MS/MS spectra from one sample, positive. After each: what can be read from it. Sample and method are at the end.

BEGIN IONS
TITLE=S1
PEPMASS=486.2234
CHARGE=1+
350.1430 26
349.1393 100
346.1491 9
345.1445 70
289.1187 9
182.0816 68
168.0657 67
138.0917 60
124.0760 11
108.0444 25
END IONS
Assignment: Small ions: 168.0657 C8H10NO3+, 138.0917 C8H12NO+, 124.0760 C7H10NO+, 108.0444 C6H6NO+. Tentative formulas, best first: C25H32N3O7+ (97% of fragment height). It comes off at 3.2 min.

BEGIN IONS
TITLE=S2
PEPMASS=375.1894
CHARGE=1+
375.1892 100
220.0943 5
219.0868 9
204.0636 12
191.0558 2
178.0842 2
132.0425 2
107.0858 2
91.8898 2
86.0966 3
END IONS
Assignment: Ion formula probably C18H28N2NaO5+. Another ion of the same compound would help confirm this. It comes off at 3.3 min.
Annotated peaks: 375.1892 = C18H28N2NaO5+ precursor; 220.0943 = C10H15NNaO3+; 219.0868 = C10H14NNaO3+•; 204.0636 = C9H11NNaO3+; 191.0558 = C8H10NNaO3+•; 178.0842 = C8H13NNaO2+; 132.0425 = C6H7NNaO+; 107.0858 = C8H11+; 86.0966 = C5H12N+

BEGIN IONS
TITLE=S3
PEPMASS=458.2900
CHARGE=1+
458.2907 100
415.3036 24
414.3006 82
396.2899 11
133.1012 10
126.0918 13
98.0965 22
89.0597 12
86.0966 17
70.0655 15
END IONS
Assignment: Ion formula probably C27H40NO5+. This scan alone may not settle the call. It comes off at 3.3 min.
Annotated peaks: 458.2907 = C27H40NO5+ precursor; 414.3006 = C26H40NO3+; 396.2899 = C26H38NO2+; 133.1012 = C10H13+; 126.0918 = C7H12NO+; 98.0965 = C6H12N+; 86.0966 = C5H12N+; 70.0655 = C4H8N+
Candidates for C27H41NO6 [M+H-H2O]+, with the chance of each: Hydrocortamate, CCN(CC)CC(=O)OCC(=O)C1(O)CCC2C3CCC4=CC(=O)CCC4(C)C3C(O)CC21C 13%; other 87%

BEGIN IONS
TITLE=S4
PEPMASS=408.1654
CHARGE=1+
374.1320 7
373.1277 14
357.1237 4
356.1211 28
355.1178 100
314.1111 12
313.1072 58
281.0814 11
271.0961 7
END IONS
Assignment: Tentatively COc1cc(CCC(=O)O)cc(-c2cc(CCC(=O)O)cc(OC)c2O)c1O (C20H22O8, [M+NH4]+). Class: Phenylpropanoic acids. It comes off at 3.3 min.
Annotated peaks: 373.1277 = C20H21O7+; 355.1178 = C20H19O6+; 313.1072 = C18H17O5+; 281.0814 = C17H13O4+; 271.0961 = C16H15O4+
Candidates for C20H22O8 [M+NH4]+, with the chance of each: COc1cc(CCC(=O)O)cc(-c2cc(CCC(=O)O)cc(OC)c2O)c1O 64%; other 36%

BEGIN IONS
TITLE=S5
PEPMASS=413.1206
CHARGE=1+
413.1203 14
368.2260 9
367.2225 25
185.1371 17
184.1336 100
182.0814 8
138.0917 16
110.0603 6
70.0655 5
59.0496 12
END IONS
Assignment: Ion formula probably C20H22NaO8+. This scan alone may not settle the call. Much of the strong signal is not assigned to this ion. It comes off at 3.3 min.

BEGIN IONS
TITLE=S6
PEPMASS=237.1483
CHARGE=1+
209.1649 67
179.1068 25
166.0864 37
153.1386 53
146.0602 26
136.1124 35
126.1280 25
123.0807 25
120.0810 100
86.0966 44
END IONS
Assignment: Small ions: 126.1280 C8H16N+, 123.0807 C8H11O+, 86.0966 C5H12N+. Commonly read as 86.0966 (leucine or isoleucine immonium), though other structures fit. It comes off at 3.3 min.

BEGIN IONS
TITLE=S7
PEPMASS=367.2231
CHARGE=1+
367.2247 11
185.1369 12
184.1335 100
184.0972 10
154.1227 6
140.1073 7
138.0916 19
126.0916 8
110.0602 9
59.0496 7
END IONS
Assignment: Ion formula C19H31N2O5+; adduct and structure open. This scan alone may not settle the call. It comes off at 3.3 min.
Annotated peaks: 367.2247 = C19H31N2O5+ precursor; 184.1335 = C10H18NO2+; 184.0972 = C9H14NO3+; 154.1227 = C9H16NO+; 140.1073 = C8H14NO+; 138.0916 = C8H12NO+; 126.0916 = C7H12NO+; 110.0602 = C6H8NO+; 59.0496 = C3H7O+

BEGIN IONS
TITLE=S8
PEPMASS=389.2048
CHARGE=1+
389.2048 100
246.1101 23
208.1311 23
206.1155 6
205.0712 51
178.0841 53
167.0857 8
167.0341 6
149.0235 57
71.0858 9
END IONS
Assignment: Ion formula probably C19H30N2NaO5+. It comes off at 3.3 min.
Annotated peaks: 389.2048 = C19H30N2NaO5+ precursor; 246.1101 = C12H17NNaO3+; 208.1311 = C10H19NNaO2+; 206.1155 = C10H17NNaO2+; 205.0712 = C9H12NNaO3+•; 178.0841 = C8H13NNaO2+; 167.0857 = C13H11+; 167.0341 = C8H7O4+; 149.0235 = C8H5O3+; 71.0858 = C5H11+

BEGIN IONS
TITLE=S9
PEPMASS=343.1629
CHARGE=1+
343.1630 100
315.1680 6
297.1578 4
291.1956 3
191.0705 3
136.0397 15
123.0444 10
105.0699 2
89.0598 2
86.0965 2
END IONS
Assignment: Ion formula probably C17H24N2NaO4+. It comes off at 3.3 min.
Annotated peaks: 343.1630 = C17H24N2NaO4+ precursor; 315.1680 = C16H24N2NaO3+; 297.1578 = C16H22N2NaO2+; 191.0705 = C11H11O3+; 136.0397 = C7H6NO2+; 123.0444 = C7H7O2+; 105.0699 = C8H9+; 86.0965 = C5H12N+

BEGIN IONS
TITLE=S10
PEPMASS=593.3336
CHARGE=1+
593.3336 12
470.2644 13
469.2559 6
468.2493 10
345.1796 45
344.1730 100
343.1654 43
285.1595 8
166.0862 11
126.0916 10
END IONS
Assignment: Ion C33H45N4O6+, likely [M+H]+ of C33H44N4O6; structure open. Class: Tetrapyrroles and derivatives. It comes off at 3.3 min.
Annotated peaks: 593.3336 = C33H45N4O6+ precursor; 470.2644 = C26H36N3O5+; 468.2493 = C26H34N3O5+; 344.1730 = C19H24N2O4+•; 343.1654 = C19H23N2O4+; 285.1595 = C17H21N2O2+; 166.0862 = C9H12NO2+; 126.0916 = C7H12NO+
Candidates for C33H44N4O6 [M+H]+, with the chance of each: CCC1=C(C)C(Cc2[nH]c(C=C3N=C(CC4NC(=O)C(C)C4CC)C(C)=C3CCC(=O)O)c(CCC(=O)O)c2C)NC1=O (in silico) 16%; other 84%

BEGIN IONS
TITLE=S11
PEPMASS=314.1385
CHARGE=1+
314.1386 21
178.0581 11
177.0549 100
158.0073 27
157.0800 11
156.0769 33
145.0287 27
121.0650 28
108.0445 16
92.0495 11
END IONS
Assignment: [M+H]+ of C18H19NO4, probably feruloyltyramine, COc1cc(C=CC(=O)NCCc2ccc(O)cc2)ccc1O. Class: Phenols. It comes off at 3.4 min.
Annotated peaks: 314.1386 = C18H20NO4+ precursor; 177.0549 = C10H9O3+ feruloyl acylium; 145.0287 = C9H5O2+; 121.0650 = C8H9O+ (*CCc1ccc(O)cc1); 108.0445 = C6H6NO+; 92.0495 = C6H6N+
Candidates for C18H19NO4 [M+H]+, with the chance of each: feruloyltyramine, COc1cc(C=CC(=O)NCCc2ccc(O)cc2)ccc1O 81%; other 19%

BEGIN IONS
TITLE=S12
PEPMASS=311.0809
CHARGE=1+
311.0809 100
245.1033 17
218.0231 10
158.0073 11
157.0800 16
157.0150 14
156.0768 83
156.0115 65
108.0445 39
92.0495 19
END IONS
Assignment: [M+H]+ of C12H14N4O4S, probably Sulfadimethoxine, COc1cc(NS(=O)(=O)c2ccc(N)cc2)nc(OC)n1. Class: Benzene and substituted derivatives. It comes off at 3.4 min.
Annotated peaks: 311.0809 = C12H15N4O4S+ precursor; 245.1033 = C12H13N4O2+; 218.0231 = C6H8N3O4S+ (*S(=O)(=O)Nc1cc(OC)nc(OC)n1); 156.0768 = C6H10N3O2+ (*Nc1cc(OC)nc(OC)n1); 156.0115 = C6H6NO2S+ (*S(=O)(=O)c1ccc(N)cc1); 108.0445 = C6H6NO+; 92.0495 = C6H6N+ (*c1ccc(N)cc1)
Candidates for C12H14N4O4S [M+H]+, with the chance of each: Sulfadimethoxine, COc1cc(NS(=O)(=O)c2ccc(N)cc2)nc(OC)n1 79%; sulphamoprine, COc1cc(OC)nc(NS(=O)(=O)c2ccc(N)cc2)n1 9%; Sulfadoxine, COc1ncnc(NS(=O)(=O)c2ccc(N)cc2)c1OC 5%; other 7%

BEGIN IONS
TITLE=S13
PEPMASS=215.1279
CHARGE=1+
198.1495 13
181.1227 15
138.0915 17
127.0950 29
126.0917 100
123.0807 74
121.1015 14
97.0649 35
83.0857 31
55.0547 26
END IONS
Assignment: Ion formula probably C11H19O4+. It comes off at 3.4 min.
Annotated peaks: 123.0807 = C8H11O+; 121.1015 = C9H13+; 97.0649 = C6H9O+; 83.0857 = C6H11+; 55.0547 = C4H7+

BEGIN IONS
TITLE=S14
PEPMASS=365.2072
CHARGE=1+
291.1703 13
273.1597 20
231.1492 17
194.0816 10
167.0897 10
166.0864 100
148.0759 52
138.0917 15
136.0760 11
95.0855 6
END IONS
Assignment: Ion formula probably C19H29N2O5+. It comes off at 3.4 min.
Annotated peaks: 291.1703 = C16H23N2O3+; 273.1597 = C16H21N2O2+; 231.1492 = C14H19N2O+; 194.0816 = C10H12NO3+; 166.0864 = C9H12NO2+; 148.0759 = C9H10NO+; 138.0917 = C8H12NO+; 136.0760 = C8H10NO+; 95.0855 = C7H11+

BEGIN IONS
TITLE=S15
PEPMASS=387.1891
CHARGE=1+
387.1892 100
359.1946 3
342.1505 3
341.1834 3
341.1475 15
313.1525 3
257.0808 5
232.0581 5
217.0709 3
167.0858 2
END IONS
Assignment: Ion C19H28N2NaO5+, likely [M+Na]+ of C19H28N2O5; structure open. It comes off at 3.4 min.
Annotated peaks: 387.1892 = C19H28N2NaO5+ precursor; 359.1946 = C18H28N2NaO4+; 341.1834 = C18H26N2NaO3+; 341.1475 = C17H22N2NaO4+; 313.1525 = C16H22N2NaO3+; 232.0581 = C10H11NNaO4+; 217.0709 = C10H12NNaO3+•; 167.0858 = C13H11+

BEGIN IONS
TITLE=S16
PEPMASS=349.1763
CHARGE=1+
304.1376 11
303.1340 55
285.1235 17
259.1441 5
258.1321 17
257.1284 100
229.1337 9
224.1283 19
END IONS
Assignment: Ion C18H25N2O5+, likely [M+H]+ of C18H24N2O5; structure open. It comes off at 3.4 min.
Annotated peaks: 303.1340 = C16H19N2O4+; 285.1235 = C16H17N2O3+; 259.1441 = C15H19N2O2+; 257.1284 = C15H17N2O2+; 229.1337 = C14H17N2O+; 224.1283 = C12H18NO3+

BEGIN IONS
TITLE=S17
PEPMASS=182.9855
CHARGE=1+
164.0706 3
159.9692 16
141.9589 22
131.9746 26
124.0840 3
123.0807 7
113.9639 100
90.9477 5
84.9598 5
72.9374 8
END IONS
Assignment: Likely inorganic or metal-containing ion. It comes off at 3.5 min.

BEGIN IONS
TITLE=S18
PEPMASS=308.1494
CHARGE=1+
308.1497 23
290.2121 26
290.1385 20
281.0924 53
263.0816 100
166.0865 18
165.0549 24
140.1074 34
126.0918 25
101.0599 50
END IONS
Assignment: Ion formula probably C16H22NO5+. It comes off at 3.5 min.
Annotated peaks: 308.1497 = C16H22NO5+ precursor; 290.1385 = C16H20NO4+; 166.0865 = C9H12NO2+; 165.0549 = C9H9O3+; 140.1074 = C8H14NO+; 126.0918 = C7H12NO+; 101.0599 = C5H9O2+
Candidates for C16H21NO5 [M+H]+, with the chance of each: Convoline, COc1ccc(C(=O)OC2CC3CCC(C2)N3O)cc1OC 14%; other 86%

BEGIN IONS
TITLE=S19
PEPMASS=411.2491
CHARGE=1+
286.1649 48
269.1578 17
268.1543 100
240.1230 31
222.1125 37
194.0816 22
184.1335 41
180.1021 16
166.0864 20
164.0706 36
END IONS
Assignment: Ion formula probably C21H35N2O6+. It comes off at 3.5 min.
Annotated peaks: 286.1649 = C14H24NO5+; 268.1543 = C14H22NO4+; 240.1230 = C12H18NO4+; 222.1125 = C12H16NO3+; 194.0816 = C10H12NO3+; 184.1335 = C10H18NO2+; 180.1021 = C10H14NO2+; 166.0864 = C9H12NO2+; 164.0706 = C9H10NO2+

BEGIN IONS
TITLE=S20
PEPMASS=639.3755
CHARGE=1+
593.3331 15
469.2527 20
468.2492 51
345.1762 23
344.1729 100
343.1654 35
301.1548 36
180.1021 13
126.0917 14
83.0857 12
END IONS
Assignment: Ion formula probably C35H51N4O7+. Class: Tetrapyrroles and derivatives. It comes off at 3.5 min.
Annotated peaks: 593.3331 = C33H45N4O6+; 468.2492 = C26H34N3O5+; 344.1729 = C19H24N2O4+•; 343.1654 = C19H23N2O4+; 301.1548 = C17H21N2O3+; 180.1021 = C10H14NO2+; 126.0917 = C7H12NO+; 83.0857 = C6H11+

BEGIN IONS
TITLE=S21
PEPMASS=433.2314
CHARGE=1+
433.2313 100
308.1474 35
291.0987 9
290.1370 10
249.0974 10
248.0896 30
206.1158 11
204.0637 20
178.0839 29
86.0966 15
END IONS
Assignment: Ion C21H34N2NaO6+, likely [M+Na]+ of C21H34N2O6; structure open. It comes off at 3.5 min.
Annotated peaks: 433.2313 = C21H34N2NaO6+ precursor; 308.1474 = C14H23NNaO5+; 290.1370 = C14H21NNaO4+; 249.0974 = C11H16NNaO4+•; 248.0896 = C11H15NNaO4+; 206.1158 = C10H17NNaO2+; 204.0637 = C9H11NNaO3+; 178.0839 = C8H13NNaO2+; 86.0966 = C5H12N+

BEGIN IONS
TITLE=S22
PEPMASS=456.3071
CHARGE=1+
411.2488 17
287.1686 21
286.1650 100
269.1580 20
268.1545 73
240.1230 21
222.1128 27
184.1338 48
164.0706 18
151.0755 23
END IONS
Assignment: Mass differences fit C2H7N to 411.2488. Tentative formulas, best first: C23H42N3O6+ (91% of fragment height). If right, neutral C23H41N3O6, [M+H]+. Assuming C23H42N3O6+: fragment formulas: 411.2488 C21H35N2O6+, 286.1650 C14H24NO5+, 268.1545 C14H22NO4+, 240.1230 C12H18NO4+, 222.1128 C12H16NO3+, 184.1338 C10H18NO2+, 164.0706 C9H10NO2+, 151.0755 C9H11O2+. It comes off at 3.5 min.

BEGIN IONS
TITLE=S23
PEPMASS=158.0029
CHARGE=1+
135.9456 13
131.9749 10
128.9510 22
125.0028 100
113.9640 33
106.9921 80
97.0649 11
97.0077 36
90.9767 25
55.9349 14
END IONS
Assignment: Unassigned. It comes off at 3.5 min.

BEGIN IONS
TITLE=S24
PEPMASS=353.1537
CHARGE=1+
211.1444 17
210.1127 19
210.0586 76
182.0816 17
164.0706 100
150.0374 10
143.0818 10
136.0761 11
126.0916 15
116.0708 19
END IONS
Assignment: Small ions: 143.0818 C6H11N2O2+, 136.0761 C8H10NO+, 126.0916 C7H12NO+, 116.0708 C5H10NO2+. Tentative formulas, best first: C17H25N2O4S+ (96% of fragment height). It comes off at 3.5 min.

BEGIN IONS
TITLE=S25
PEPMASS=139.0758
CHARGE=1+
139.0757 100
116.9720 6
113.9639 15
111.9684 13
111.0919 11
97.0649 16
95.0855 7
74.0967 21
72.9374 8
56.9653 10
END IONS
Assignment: Mass differences fit C2H2O to 97.0649, CO2 to 95.0855. Small ions: 97.0649 C6H9O+, 95.0855 C7H11+, 74.0967 C4H12N+. It comes off at 3.5 min.

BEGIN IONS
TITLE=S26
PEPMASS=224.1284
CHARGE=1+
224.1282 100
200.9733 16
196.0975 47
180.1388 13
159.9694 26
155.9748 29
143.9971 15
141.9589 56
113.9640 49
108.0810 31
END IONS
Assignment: Ion formula probably C12H18NO3+. Much of the strong signal is not assigned to this ion. It comes off at 3.6 min.

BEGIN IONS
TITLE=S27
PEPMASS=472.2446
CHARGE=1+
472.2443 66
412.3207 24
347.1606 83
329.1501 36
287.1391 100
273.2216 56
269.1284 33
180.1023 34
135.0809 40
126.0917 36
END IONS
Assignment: Ion formula probably C25H34N3O6+. It comes off at 3.6 min.
Annotated peaks: 472.2443 = C25H34N3O6+ precursor; 347.1606 = C18H23N2O5+; 329.1501 = C18H21N2O4+; 287.1391 = C16H19N2O3+; 273.2216 = C19H29O+; 269.1284 = C16H17N2O2+; 180.1023 = C10H14NO2+; 135.0809 = C9H11O+; 126.0917 = C7H12NO+

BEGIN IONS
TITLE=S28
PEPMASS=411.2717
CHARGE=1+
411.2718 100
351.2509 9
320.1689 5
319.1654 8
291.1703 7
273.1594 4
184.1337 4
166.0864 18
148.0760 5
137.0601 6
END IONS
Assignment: Ion formula probably C21H40NaO6+. It comes off at 3.6 min.

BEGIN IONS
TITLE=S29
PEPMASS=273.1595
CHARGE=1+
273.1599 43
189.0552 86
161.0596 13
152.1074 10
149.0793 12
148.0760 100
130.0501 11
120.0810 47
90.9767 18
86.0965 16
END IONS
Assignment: Ion formula probably C16H21N2O2+. This scan alone may not settle the call. It comes off at 3.6 min.
Annotated peaks: 273.1599 = C16H21N2O2+ precursor; 161.0596 = C10H9O2+; 152.1074 = C9H14NO+; 148.0760 = C9H10NO+; 120.0810 = C8H10N+; 86.0965 = C5H12N+

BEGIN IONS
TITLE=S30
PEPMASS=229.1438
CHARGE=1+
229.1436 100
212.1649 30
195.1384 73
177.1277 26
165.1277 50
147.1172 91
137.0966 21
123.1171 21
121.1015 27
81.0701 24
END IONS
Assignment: Tentatively the lipid FA 12:2;O2 (C12H20O4, [M+H]+). It comes off at 3.6 min.
Annotated peaks: 229.1436 = C12H21O4+ precursor; 165.1277 = C11H17O+; 147.1172 = C11H15+; 137.0966 = C9H13O+; 123.1171 = C9H15+; 121.1015 = C9H13+; 81.0701 = C6H9+
